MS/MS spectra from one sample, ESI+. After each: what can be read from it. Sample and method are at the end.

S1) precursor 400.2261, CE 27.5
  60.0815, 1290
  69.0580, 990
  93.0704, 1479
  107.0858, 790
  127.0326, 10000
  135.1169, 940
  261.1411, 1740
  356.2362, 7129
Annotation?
Mass differences fit CO2 to 356.2362. Ranked ion formulas (unconfirmed): C19H34N3O4S+ 0.67. Top candidate: [M+H]+ of C19H33N3O4S. If C19H34N3O4S+: peaks explained: 356.2362 C18H34N3O2S+, 135.1169 C10H15+, 127.0326 C5H7N2S+, 107.0858 C8H11+, 93.0704 C7H9+, 60.0815 C3H10N+. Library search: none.

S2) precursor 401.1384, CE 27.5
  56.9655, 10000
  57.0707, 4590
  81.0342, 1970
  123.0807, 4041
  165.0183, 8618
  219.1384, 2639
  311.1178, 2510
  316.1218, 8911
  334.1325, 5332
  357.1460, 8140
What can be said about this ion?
Low-mass fragments fit 123.0807 C8H11O+. No formula scored well. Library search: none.

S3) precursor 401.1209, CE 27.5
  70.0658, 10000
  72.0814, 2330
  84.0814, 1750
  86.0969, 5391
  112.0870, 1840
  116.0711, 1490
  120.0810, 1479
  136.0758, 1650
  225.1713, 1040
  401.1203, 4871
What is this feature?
Low-mass fragments fit 136.0758 C8H10NO+, 120.0810 C8H10N+, 116.0711 C5H10NO2+, 112.0870 C5H10N3+, 86.0969 C5H12N+, 84.0814 C5H10N+. Commonly read as 136.0758 (tyrosine immonium), 86.0969 (leucine or isoleucine immonium), 84.0814 (lysine or pipecolate immonium), though other structures fit. No formula scored well. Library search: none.

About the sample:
Species named by the depositors: Ginkgo biloba
Acquired on: Q Exactive
Dataset: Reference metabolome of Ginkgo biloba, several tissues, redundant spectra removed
